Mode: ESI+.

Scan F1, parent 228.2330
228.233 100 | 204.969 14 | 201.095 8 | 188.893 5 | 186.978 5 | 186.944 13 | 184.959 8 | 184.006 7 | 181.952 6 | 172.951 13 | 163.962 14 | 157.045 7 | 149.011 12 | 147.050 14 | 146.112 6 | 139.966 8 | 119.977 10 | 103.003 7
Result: Tentative composition C14H30NO+. The call may need more than this one scan. Observed at 531 s.

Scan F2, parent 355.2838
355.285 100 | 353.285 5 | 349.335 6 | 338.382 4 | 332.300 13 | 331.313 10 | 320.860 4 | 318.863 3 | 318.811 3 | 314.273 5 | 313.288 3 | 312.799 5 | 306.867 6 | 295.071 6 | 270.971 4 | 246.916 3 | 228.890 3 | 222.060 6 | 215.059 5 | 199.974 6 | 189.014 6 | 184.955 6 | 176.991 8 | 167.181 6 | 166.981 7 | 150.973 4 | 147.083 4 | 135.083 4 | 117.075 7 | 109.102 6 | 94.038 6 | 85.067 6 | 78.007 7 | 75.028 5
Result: Tentative composition C21H39O4+. A better scan would help confirm this. Observed at 568 s.

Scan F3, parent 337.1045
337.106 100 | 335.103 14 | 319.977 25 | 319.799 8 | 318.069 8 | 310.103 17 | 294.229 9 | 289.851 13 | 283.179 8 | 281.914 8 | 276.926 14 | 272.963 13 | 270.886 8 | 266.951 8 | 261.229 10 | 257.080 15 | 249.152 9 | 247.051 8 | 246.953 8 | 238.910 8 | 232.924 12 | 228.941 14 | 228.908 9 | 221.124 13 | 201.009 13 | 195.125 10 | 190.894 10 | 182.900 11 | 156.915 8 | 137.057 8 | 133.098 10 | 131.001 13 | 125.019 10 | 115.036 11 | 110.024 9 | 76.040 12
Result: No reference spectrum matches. No formula scored well. Small ions: 110.024 C5H4NO2+, 76.040 C2H6NO2+. Observed at 519 s.

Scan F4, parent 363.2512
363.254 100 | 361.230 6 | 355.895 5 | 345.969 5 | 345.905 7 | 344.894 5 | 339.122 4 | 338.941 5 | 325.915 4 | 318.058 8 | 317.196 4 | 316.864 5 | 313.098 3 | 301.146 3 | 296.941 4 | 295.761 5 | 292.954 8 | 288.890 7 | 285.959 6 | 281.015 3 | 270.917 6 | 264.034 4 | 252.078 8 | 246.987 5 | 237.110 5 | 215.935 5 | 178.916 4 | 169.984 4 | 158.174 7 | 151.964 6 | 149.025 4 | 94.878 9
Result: Tentative composition C20H36NaO4+. Another ion of the same compound would help confirm this. Observed at 564 s.

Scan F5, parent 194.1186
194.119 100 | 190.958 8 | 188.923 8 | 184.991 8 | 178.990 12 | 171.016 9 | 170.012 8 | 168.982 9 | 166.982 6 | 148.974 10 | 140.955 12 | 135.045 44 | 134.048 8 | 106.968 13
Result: Tentative composition C11H16NO2+. A better scan would help confirm this. Observed at 551 s.

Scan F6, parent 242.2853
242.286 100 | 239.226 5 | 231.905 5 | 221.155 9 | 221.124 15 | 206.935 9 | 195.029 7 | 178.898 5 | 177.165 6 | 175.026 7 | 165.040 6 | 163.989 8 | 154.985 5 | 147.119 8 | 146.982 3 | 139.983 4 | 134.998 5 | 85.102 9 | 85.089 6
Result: Tentative composition C16H36N+. A better scan would help confirm this. Observed at 569 s.

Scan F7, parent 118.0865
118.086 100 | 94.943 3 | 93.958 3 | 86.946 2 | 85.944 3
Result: Composition C5H12NO2+; not identified further. Observed at 554 s.

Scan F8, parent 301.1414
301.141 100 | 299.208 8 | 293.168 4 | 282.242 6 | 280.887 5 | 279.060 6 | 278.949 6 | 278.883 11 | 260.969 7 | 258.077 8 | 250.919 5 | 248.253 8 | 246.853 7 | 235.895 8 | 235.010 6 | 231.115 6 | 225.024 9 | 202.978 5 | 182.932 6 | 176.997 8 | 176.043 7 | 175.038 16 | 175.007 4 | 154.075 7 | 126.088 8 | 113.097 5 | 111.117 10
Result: Tentative composition C16H22NaO4+. Observed at 523 s.

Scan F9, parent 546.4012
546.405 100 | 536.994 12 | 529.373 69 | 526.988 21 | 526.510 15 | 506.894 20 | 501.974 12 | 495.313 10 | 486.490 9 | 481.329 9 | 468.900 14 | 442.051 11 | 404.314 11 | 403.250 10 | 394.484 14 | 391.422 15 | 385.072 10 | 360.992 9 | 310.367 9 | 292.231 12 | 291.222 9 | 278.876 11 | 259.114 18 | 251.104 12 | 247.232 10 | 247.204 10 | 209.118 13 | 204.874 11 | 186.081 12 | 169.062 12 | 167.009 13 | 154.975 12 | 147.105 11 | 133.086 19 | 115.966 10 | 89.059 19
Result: Composition C29H56NO8+; not identified further. A better scan would help confirm this. Observed at 540 s.

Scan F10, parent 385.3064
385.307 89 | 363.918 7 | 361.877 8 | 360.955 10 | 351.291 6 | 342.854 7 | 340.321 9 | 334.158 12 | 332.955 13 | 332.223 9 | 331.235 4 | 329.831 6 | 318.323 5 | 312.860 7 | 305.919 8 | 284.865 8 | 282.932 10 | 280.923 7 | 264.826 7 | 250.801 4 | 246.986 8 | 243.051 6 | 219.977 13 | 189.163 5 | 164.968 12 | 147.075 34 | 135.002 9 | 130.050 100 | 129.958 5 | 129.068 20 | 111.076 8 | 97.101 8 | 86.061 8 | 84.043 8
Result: [M+H]+ of C21H40N2O4; probably Gln-C16:0, CCCCCCCCCCCCCCCC(=O)NC(CCC(N)=O)C(=O)O or a near isomer. Observed at 522 s.

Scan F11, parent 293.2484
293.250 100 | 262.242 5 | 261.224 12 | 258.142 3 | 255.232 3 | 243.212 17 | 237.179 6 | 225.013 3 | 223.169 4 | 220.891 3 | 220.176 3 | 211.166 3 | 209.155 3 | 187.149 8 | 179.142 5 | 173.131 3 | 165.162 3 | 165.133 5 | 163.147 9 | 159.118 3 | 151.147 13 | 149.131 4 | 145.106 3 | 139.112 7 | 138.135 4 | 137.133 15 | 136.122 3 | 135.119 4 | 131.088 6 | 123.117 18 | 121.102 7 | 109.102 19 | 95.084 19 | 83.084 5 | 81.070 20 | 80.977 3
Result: Composition C19H33O2+; not identified further. A better scan would help confirm this. Observed at 566 s.

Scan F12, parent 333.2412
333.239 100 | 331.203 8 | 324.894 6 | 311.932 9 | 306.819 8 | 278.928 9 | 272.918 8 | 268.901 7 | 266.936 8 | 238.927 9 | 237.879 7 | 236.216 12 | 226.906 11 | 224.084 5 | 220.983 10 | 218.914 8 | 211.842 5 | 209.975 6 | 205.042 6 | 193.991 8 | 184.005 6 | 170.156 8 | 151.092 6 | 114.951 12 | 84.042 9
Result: Composition C19H34NaO3+; not identified further. Another ion of the same compound would help confirm this. Observed at 567 s.

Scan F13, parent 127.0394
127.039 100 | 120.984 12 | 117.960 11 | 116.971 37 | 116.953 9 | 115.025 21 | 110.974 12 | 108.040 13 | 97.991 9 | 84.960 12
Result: Tentative composition C6H7O3+. Some main peaks are unassigned, so the spectrum may be mixed. Observed at 559 s.

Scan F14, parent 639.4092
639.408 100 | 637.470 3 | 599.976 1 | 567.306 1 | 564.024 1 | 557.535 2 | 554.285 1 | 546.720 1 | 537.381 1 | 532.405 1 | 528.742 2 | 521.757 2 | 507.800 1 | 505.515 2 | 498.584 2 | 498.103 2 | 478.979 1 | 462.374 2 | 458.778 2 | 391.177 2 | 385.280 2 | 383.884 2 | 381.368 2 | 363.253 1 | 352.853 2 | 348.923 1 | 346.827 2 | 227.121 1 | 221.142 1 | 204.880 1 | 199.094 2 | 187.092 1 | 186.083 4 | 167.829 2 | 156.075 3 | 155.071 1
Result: Tentative composition C33H60NaO10+. Another ion of the same compound would help confirm this. Observed at 539 s.

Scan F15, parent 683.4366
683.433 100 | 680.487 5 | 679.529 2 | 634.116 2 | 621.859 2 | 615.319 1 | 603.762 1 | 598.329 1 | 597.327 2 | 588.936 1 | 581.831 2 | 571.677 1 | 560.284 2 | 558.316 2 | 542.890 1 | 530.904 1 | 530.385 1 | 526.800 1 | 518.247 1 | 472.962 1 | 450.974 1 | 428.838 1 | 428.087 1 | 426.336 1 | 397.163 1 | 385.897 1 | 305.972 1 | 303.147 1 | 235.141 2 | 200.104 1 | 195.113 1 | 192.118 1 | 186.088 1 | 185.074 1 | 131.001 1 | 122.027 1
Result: Tentative composition C35H64NaO11+. Another ion of the same compound would help confirm this. Observed at 537 s.

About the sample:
Organism: Mus musculus
MS platform: maXis
Run details: treatment: saline, no Streptococcus; material: liver
Dataset: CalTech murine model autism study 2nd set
